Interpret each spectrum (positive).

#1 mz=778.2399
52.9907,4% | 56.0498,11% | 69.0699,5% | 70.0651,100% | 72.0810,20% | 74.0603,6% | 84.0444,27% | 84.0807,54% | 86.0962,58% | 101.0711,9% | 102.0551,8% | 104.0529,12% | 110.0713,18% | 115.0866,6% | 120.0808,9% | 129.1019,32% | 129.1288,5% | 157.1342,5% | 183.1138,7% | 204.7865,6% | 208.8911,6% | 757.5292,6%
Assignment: Fragments with one fitting formula: 115.0866 C5H11N2O+, 110.0713 C5H8N3+, 102.0551 C4H8NO2+, 101.0711 C4H9N2O+, 86.0962 C5H12N+, 84.0807 C5H10N+, 84.0444 C4H6NO+, 74.0603 C3H8NO+, 72.0810 C4H10N+, 70.0651 C4H8N+, 69.0699 C5H9+, 56.0498 C3H6N+. No formula scored well. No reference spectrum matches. RT = 4.4 min

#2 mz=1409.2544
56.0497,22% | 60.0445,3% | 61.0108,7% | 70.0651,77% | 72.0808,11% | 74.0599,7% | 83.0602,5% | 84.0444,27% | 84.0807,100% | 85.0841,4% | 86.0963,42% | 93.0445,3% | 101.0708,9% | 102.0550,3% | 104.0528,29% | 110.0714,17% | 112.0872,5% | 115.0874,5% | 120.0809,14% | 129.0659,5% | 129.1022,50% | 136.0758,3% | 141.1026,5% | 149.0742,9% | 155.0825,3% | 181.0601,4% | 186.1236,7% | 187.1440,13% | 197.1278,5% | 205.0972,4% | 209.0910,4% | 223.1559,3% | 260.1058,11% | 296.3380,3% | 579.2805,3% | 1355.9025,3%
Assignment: Fragments with one fitting formula: 110.0714 C5H8N3+, 101.0708 C4H9N2O+, 86.0963 C5H12N+, 84.0807 C5H10N+, 84.0444 C4H6NO+, 83.0602 C4H7N2+, 74.0599 C3H8NO+, 72.0808 C4H10N+, 70.0651 C4H8N+, 56.0497 C3H6N+. No formula scored well. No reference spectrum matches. RT = 4.4 min

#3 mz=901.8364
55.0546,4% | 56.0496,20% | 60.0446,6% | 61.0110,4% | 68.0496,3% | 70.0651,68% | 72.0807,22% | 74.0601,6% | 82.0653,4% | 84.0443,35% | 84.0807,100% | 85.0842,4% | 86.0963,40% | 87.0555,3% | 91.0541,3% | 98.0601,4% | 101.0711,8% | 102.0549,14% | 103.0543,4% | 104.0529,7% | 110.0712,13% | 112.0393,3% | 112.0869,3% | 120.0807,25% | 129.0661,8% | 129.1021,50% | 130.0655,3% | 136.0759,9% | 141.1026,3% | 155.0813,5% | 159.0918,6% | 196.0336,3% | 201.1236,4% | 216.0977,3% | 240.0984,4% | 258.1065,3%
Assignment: Fragments with one fitting formula: 159.0918 C10H11N2+, 129.0661 C5H9N2O2+, 110.0712 C5H8N3+, 102.0549 C4H8NO2+, 101.0711 C4H9N2O+, 86.0963 C5H12N+, 84.0807 C5H10N+, 84.0443 C4H6NO+, 74.0601 C3H8NO+, 72.0807 C4H10N+, 70.0651 C4H8N+, 60.0446 C2H6NO+, 56.0496 C3H6N+. No formula scored well. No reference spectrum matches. RT = 4.4 min

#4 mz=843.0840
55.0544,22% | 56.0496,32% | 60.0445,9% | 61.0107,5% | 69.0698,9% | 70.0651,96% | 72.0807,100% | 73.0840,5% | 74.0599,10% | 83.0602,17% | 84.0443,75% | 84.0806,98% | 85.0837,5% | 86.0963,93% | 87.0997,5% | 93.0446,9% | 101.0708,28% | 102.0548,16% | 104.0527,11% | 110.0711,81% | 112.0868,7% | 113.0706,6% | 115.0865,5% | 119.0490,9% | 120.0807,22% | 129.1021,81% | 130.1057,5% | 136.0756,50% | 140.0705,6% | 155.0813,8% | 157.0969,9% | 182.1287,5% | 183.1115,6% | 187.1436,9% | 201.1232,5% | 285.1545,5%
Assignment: Fragments with one fitting formula: 157.0969 C7H13N2O2+, 155.0813 C7H11N2O2+, 140.0705 C7H10NO2+, 115.0865 C5H11N2O+, 113.0706 C5H9N2O+, 112.0868 C5H10N3+, 110.0711 C5H8N3+, 102.0548 C4H8NO2+, 101.0708 C4H9N2O+, 93.0446 C5H5N2+, 86.0963 C5H12N+, 84.0806 C5H10N+, 84.0443 C4H6NO+, 83.0602 C4H7N2+, 74.0599 C3H8NO+, 72.0807 C4H10N+, 70.0651 C4H8N+, 69.0698 C5H9+, 60.0445 C2H6NO+, 56.0496 C3H6N+, 55.0544 C4H7+. No formula scored well. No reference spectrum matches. RT = 4.4 min

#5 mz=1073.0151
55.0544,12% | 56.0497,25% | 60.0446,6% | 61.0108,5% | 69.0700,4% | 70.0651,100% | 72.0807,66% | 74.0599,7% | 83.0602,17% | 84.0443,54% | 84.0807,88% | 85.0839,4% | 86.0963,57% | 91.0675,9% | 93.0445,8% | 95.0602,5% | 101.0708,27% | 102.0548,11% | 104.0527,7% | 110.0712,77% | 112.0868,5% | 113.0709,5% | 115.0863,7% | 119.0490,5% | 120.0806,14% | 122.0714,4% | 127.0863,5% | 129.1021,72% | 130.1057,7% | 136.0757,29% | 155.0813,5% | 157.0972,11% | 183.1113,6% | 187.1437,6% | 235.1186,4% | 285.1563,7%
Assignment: Fragments with one fitting formula: 157.0972 C7H13N2O2+, 155.0813 C7H11N2O2+, 127.0863 C6H11N2O+, 115.0863 C5H11N2O+, 112.0868 C5H10N3+, 110.0712 C5H8N3+, 102.0548 C4H8NO2+, 101.0708 C4H9N2O+, 93.0445 C5H5N2+, 86.0963 C5H12N+, 84.0807 C5H10N+, 84.0443 C4H6NO+, 83.0602 C4H7N2+, 74.0599 C3H8NO+, 72.0807 C4H10N+, 70.0651 C4H8N+, 60.0446 C2H6NO+, 56.0497 C3H6N+, 55.0544 C4H7+. No formula scored well. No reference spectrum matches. RT = 4.4 min

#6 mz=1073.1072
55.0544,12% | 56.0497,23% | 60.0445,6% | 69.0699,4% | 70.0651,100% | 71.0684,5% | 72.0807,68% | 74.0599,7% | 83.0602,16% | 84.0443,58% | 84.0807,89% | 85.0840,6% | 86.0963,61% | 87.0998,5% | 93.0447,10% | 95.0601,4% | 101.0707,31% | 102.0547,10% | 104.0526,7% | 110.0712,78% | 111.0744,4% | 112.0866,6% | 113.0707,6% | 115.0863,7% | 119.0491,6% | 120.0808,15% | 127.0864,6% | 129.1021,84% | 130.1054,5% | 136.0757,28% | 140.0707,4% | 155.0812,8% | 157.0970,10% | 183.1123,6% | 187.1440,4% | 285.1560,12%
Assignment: Fragments with one fitting formula: 157.0970 C7H13N2O2+, 155.0812 C7H11N2O2+, 127.0864 C6H11N2O+, 115.0863 C5H11N2O+, 113.0707 C5H9N2O+, 112.0866 C5H10N3+, 110.0712 C5H8N3+, 102.0547 C4H8NO2+, 101.0707 C4H9N2O+, 93.0447 C5H5N2+, 86.0963 C5H12N+, 84.0807 C5H10N+, 84.0443 C4H6NO+, 83.0602 C4H7N2+, 74.0599 C3H8NO+, 72.0807 C4H10N+, 70.0651 C4H8N+, 60.0445 C2H6NO+, 56.0497 C3H6N+, 55.0544 C4H7+. No formula scored well. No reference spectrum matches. RT = 4.5 min

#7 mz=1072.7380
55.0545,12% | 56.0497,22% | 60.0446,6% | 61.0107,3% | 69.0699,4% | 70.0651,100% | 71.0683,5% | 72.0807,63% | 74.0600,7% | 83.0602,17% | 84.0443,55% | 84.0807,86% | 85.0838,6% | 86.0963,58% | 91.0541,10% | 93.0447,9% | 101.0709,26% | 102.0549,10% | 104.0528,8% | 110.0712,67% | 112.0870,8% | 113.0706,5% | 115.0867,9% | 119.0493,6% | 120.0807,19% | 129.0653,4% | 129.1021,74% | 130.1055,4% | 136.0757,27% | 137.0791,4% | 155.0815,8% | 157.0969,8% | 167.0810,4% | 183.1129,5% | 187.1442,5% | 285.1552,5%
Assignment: Fragments with one fitting formula: 157.0969 C7H13N2O2+, 155.0815 C7H11N2O2+, 115.0867 C5H11N2O+, 112.0870 C5H10N3+, 110.0712 C5H8N3+, 102.0549 C4H8NO2+, 101.0709 C4H9N2O+, 93.0447 C5H5N2+, 91.0541 C7H7+, 86.0963 C5H12N+, 84.0807 C5H10N+, 84.0443 C4H6NO+, 83.0602 C4H7N2+, 74.0600 C3H8NO+, 72.0807 C4H10N+, 70.0651 C4H8N+, 60.0446 C2H6NO+, 56.0497 C3H6N+, 55.0545 C4H7+. No formula scored well. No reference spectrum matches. RT = 4.5 min

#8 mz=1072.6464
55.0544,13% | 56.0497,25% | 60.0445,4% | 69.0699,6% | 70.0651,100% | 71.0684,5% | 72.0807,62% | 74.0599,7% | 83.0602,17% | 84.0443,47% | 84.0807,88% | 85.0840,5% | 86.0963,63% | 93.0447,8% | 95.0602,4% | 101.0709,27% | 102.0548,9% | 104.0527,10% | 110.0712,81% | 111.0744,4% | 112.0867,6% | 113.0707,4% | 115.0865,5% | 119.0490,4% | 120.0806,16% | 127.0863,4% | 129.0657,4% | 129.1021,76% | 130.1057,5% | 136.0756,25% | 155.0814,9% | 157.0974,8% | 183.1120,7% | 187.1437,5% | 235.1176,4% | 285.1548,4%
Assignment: Fragments with one fitting formula: 157.0974 C7H13N2O2+, 155.0814 C7H11N2O2+, 115.0865 C5H11N2O+, 112.0867 C5H10N3+, 110.0712 C5H8N3+, 102.0548 C4H8NO2+, 101.0709 C4H9N2O+, 93.0447 C5H5N2+, 86.0963 C5H12N+, 84.0807 C5H10N+, 84.0443 C4H6NO+, 83.0602 C4H7N2+, 74.0599 C3H8NO+, 72.0807 C4H10N+, 70.0651 C4H8N+, 69.0699 C5H9+, 56.0497 C3H6N+, 55.0544 C4H7+. No formula scored well. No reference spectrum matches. RT = 4.5 min

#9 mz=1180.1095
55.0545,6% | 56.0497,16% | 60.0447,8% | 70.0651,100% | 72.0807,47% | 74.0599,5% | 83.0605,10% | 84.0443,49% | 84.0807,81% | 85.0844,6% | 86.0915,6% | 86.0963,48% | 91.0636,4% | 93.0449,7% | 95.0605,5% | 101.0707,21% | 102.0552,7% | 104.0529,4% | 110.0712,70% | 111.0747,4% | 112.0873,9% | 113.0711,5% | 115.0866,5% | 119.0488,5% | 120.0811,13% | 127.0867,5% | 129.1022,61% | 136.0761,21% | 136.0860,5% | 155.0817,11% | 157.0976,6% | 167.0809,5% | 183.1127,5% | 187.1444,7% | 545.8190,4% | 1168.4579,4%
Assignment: Fragments with one fitting formula: 155.0817 C7H11N2O2+, 110.0712 C5H8N3+, 102.0552 C4H8NO2+, 101.0707 C4H9N2O+, 95.0605 C5H7N2+, 93.0449 C5H5N2+, 86.0963 C5H12N+, 84.0807 C5H10N+, 84.0443 C4H6NO+, 83.0605 C4H7N2+, 72.0807 C4H10N+, 70.0651 C4H8N+, 60.0447 C2H6NO+, 56.0497 C3H6N+, 55.0545 C4H7+. No formula scored well. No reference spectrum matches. RT = 4.5 min

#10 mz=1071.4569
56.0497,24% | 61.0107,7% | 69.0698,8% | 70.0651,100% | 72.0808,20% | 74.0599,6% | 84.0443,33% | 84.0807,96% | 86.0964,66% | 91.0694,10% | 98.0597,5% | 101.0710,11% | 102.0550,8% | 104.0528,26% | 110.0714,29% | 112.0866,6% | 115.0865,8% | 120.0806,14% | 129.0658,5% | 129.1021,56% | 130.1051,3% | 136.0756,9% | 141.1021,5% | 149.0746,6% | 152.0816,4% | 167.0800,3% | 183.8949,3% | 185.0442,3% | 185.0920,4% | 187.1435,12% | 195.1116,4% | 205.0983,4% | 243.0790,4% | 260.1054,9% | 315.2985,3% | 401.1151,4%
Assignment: Fragments with one fitting formula: 115.0865 C5H11N2O+, 112.0866 C5H10N3+, 110.0714 C5H8N3+, 102.0550 C4H8NO2+, 101.0710 C4H9N2O+, 86.0964 C5H12N+, 84.0807 C5H10N+, 84.0443 C4H6NO+, 74.0599 C3H8NO+, 72.0808 C4H10N+, 70.0651 C4H8N+, 69.0698 C5H9+, 56.0497 C3H6N+. No formula scored well. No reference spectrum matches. RT = 4.5 min

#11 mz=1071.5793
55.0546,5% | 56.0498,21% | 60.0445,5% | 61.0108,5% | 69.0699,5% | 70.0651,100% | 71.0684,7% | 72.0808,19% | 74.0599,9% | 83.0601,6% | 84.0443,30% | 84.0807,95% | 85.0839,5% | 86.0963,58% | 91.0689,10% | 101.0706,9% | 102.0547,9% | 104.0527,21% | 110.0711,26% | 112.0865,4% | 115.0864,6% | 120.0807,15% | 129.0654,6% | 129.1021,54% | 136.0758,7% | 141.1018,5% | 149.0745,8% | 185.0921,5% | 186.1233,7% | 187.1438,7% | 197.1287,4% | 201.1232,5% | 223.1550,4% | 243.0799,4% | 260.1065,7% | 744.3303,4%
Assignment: Fragments with one fitting formula: 129.0654 C5H9N2O2+, 115.0864 C5H11N2O+, 110.0711 C5H8N3+, 102.0547 C4H8NO2+, 101.0706 C4H9N2O+, 86.0963 C5H12N+, 84.0807 C5H10N+, 84.0443 C4H6NO+, 83.0601 C4H7N2+, 74.0599 C3H8NO+, 72.0808 C4H10N+, 70.0651 C4H8N+, 69.0699 C5H9+, 56.0498 C3H6N+. No formula scored well. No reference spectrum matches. RT = 4.5 min

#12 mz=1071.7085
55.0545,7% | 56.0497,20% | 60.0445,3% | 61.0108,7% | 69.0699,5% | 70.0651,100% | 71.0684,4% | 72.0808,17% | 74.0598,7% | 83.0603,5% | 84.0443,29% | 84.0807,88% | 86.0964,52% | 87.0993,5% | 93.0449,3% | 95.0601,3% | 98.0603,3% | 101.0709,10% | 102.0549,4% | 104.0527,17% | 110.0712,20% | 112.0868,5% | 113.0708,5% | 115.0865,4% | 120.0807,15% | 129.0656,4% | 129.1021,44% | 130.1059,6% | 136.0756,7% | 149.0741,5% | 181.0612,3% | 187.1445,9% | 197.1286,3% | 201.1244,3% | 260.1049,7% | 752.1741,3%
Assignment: Fragments with one fitting formula: 110.0712 C5H8N3+, 101.0709 C4H9N2O+, 86.0964 C5H12N+, 84.0807 C5H10N+, 84.0443 C4H6NO+, 83.0603 C4H7N2+, 74.0598 C3H8NO+, 72.0808 C4H10N+, 70.0651 C4H8N+, 56.0497 C3H6N+, 55.0545 C4H7+. No formula scored well. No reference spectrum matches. RT = 4.5 min

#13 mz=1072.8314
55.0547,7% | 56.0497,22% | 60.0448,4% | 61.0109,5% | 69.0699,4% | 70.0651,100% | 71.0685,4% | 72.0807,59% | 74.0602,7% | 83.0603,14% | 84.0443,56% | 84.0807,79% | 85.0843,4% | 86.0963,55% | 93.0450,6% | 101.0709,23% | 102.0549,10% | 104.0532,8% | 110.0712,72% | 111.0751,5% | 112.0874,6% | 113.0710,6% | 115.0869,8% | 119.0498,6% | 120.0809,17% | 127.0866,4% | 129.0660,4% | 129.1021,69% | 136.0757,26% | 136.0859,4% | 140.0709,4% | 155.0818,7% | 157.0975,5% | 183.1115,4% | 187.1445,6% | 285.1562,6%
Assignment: Fragments with one fitting formula: 157.0975 C7H13N2O2+, 155.0818 C7H11N2O2+, 115.0869 C5H11N2O+, 113.0710 C5H9N2O+, 110.0712 C5H8N3+, 102.0549 C4H8NO2+, 101.0709 C4H9N2O+, 93.0450 C5H5N2+, 86.0963 C5H12N+, 84.0807 C5H10N+, 84.0443 C4H6NO+, 83.0603 C4H7N2+, 74.0602 C3H8NO+, 72.0807 C4H10N+, 70.0651 C4H8N+, 56.0497 C3H6N+, 55.0547 C4H7+. No formula scored well. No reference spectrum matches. RT = 4.5 min

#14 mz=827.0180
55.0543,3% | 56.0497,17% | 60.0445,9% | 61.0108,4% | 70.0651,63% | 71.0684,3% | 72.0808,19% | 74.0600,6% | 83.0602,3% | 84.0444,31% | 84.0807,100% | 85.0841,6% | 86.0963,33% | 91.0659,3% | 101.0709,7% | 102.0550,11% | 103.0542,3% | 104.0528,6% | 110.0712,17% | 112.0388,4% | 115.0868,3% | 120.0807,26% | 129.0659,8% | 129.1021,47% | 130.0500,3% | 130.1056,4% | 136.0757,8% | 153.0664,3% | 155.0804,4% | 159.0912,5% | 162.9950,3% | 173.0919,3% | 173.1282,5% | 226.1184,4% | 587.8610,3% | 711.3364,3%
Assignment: Fragments with one fitting formula: 173.1282 C8H17N2O2+, 129.0659 C5H9N2O2+, 110.0712 C5H8N3+, 102.0550 C4H8NO2+, 101.0709 C4H9N2O+, 86.0963 C5H12N+, 84.0807 C5H10N+, 84.0444 C4H6NO+, 74.0600 C3H8NO+, 72.0808 C4H10N+, 70.0651 C4H8N+, 60.0445 C2H6NO+, 56.0497 C3H6N+. No formula scored well. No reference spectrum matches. RT = 4.5 min

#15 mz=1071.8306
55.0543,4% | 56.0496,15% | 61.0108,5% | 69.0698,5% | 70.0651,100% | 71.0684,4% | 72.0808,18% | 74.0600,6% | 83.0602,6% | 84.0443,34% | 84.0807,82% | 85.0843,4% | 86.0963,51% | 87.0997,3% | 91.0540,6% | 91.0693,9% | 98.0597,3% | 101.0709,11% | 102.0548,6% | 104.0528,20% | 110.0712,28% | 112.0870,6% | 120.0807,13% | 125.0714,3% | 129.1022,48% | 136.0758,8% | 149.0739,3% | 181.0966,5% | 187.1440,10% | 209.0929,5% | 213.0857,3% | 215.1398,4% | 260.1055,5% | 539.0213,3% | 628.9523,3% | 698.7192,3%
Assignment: Fragments with one fitting formula: 112.0870 C5H10N3+, 110.0712 C5H8N3+, 102.0548 C4H8NO2+, 101.0709 C4H9N2O+, 91.0540 C7H7+, 86.0963 C5H12N+, 84.0807 C5H10N+, 84.0443 C4H6NO+, 83.0602 C4H7N2+, 74.0600 C3H8NO+, 72.0808 C4H10N+, 70.0651 C4H8N+, 56.0496 C3H6N+. No formula scored well. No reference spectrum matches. RT = 4.5 min

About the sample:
Sample origin: Mus musculus
MS platform: Q Exactive
Sample: extract: 70% methanol; material: feces; genotype: Baat knockout
Title: BAAT knockout mouse metabolome
MassIVE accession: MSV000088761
